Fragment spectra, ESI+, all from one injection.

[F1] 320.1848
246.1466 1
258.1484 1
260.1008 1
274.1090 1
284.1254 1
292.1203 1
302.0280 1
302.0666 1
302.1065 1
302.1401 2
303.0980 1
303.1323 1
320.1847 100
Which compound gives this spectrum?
Ion formula probably C18H26NO4+. This ion alone may not settle the call. RT = 1.6 min

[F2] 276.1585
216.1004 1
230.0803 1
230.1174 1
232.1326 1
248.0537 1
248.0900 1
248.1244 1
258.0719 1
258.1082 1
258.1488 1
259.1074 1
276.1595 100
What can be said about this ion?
Ion formula C16H22NO3+; adduct and structure open. This scan alone may not settle the call. RT = 2.5 min

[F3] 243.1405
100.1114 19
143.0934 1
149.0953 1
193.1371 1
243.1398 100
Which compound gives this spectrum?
No formula scored well. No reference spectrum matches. RT = 2.0 min

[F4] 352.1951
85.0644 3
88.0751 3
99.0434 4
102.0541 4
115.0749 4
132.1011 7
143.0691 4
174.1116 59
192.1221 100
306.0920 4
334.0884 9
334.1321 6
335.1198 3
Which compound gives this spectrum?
Ion C15H30NO8+, likely [M+H]+ of C15H29NO8; structure open. Likely class: Organooxygen compounds. RT = 1.8 min.
Peak assignments: 99.0434 = C5H7O2+ | 132.1011 = C6H14NO2+ | 143.0691 = C7H11O3+ | 174.1116 = C8H16NO3+ | 192.1221 = C8H18NO4+
Chance of each structure for C15H29NO8 [M+H]+: COC1COC(OC2C(C)OC(O)C(O)C2N(C)C)C(OC)C1O: 0.09 | COC1C(O)C(C)OC(OC2C(C)OC(O)C(O)C2N(C)C)C1O (in silico): 0.06 | COC1C(OC2C(O)OC(C)C(O)C2N(C)C)OC(C)C(O)C1O (in silico): 0.03 | other: 0.82

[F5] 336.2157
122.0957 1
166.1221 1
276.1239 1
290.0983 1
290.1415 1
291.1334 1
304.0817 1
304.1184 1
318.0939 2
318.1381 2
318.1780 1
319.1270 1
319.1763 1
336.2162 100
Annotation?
Ion formula probably C19H30NO4+. RT = 2.4 min

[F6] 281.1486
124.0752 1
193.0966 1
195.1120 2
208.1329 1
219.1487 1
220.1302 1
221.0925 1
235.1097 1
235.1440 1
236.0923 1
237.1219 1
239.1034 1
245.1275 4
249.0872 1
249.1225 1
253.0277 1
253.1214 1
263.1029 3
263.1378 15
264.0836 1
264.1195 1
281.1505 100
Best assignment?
Precursor loses H2O to 263.1378, 2 H2O to 245.1275. Ranked ion formulas (unconfirmed): C14H21N2O4+ (score 0.94, explains 53%). The first would be C14H20N2O4 as [M+H]+. If C14H21N2O4+: fragments: 263.1378 C14H19N2O3+, 249.1225 C13H17N2O3+, 245.1275 C14H17N2O2+, 237.1219 C12H17N2O3+, 219.1487 C13H19N2O+, 208.1329 C12H18NO2+, 195.1120 C10H15N2O2+, 193.0966 C10H13N2O2+, 124.0752 C7H10NO+. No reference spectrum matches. RT = 2.3 min

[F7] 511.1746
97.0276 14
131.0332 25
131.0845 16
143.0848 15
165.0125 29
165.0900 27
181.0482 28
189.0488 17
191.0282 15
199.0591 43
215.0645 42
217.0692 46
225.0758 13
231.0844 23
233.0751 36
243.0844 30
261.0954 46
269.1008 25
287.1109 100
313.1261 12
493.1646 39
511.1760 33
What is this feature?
Precursor loses H2O to 493.1646. Fragments with one fitting formula: 143.0848 C11H11+, 131.0845 C10H11+, 131.0332 C5H7O4+, 97.0276 C5H5O2+. No formula scored well. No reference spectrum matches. RT = 1.7 min

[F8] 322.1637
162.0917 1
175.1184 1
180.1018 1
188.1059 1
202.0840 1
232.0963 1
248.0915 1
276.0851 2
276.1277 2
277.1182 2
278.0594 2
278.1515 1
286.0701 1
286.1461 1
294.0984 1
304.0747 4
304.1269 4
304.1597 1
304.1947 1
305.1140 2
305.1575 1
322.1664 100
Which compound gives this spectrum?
No formula scored well. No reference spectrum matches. RT = 1.6 min

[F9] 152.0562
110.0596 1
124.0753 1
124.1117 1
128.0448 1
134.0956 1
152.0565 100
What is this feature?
Ion formula probably C5H6N5O+. This spectrum alone may not be enough to confirm it. RT = 0.7 min

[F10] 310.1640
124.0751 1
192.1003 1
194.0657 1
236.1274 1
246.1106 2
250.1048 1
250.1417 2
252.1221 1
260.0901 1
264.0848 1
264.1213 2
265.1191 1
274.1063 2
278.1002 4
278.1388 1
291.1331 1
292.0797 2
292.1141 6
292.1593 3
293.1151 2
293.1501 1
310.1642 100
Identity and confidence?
Ion formula probably C16H24NO5+. This ion alone may not settle the call. RT = 2.3 min

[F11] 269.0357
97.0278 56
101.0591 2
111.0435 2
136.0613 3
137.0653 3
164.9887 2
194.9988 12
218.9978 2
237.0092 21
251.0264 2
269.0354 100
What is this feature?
Precursor loses CH4O to 237.0092. Ranked ion formulas (unconfirmed): C16H10ClO2+ (score 0.75, explains 57%). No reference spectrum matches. RT = 0.8 min

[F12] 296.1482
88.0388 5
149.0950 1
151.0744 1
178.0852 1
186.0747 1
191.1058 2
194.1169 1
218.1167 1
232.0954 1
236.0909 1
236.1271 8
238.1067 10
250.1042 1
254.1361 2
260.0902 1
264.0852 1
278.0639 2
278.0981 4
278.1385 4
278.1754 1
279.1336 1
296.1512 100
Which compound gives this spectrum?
Precursor loses C2H2O to 254.1361, C2H4O2 to 236.1271. Ranked ion formulas (unconfirmed): C15H22NO5+ (score 0.88, explains 62%). The first would be C15H21NO5 as [M+H]+. If C15H22NO5+: fragment formulas: 238.1067 C12H16NO4+, 236.1271 C13H18NO3+, 236.0909 C12H14NO4+, 232.0954 C13H14NO3+, 218.1167 C13H16NO2+, 194.1169 C11H16NO2+, 191.1058 C12H15O2+, 186.0747 C8H12NO4+, 178.0852 C10H12NO2+, 151.0744 C9H11O2+, 149.0950 C10H13O+, 88.0388 C3H6NO2+. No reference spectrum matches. RT = 1.9 min

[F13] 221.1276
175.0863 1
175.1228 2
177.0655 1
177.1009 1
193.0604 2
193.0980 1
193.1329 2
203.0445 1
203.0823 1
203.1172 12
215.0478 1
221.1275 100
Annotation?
Ion C12H17N2O2+, likely [M+H]+ of C12H16N2O2; structure open. RT = 2.2 min.
Peak assignments: 175.0863 = C10H11N2O+ | 175.1228 = C11H15N2+ | 177.0655 = C9H9N2O2+ | 177.1009 = C10H13N2O+ | 193.1329 = C11H17N2O+ | 203.1172 = C12H15N2O+ | 221.1275 = C12H17N2O2+ (precursor)
Chance of each structure for C12H16N2O2 [M+H]+: Collacyclumine C, CC1=C2NC(C)(C)C(=O)C2=NC(C)(C)C1=O: 0.06 | 4-(5,6,7,8-tetrahydro-1,8-naphthyridin-2-yl)butanoic acid, O=C(O)CCCc1ccc2c(n1)NCCC2: 0.04 | other: 0.90

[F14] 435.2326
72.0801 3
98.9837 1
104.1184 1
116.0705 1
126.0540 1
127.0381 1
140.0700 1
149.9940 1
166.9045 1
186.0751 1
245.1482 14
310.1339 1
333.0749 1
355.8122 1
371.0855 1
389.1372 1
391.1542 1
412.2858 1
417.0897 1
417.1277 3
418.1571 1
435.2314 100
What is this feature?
Fragments with one fitting formula: 72.0801 C4H10N+. Ranked ion formulas (unconfirmed): C19H35N2O9+ (score 0.18, explains 46%). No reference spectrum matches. RT = 1.1 min

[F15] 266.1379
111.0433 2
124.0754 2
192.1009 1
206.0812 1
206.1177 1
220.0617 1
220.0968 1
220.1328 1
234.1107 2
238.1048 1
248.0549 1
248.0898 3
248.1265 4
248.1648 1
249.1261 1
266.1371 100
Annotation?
Ion formula probably C14H20NO4+. RT = 1.5 min.
Peak assignments: 111.0433 = C6H7O2+ | 124.0754 = C7H10NO+ | 192.1009 = C11H14NO2+ | 220.1328 = C13H18NO2+ | 234.1107 = C13H16NO3+ | 248.1265 = C14H18NO3+ | 266.1371 = C14H20NO4+ (precursor)

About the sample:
Instrument: Q Exactive
Run type: standard
Title: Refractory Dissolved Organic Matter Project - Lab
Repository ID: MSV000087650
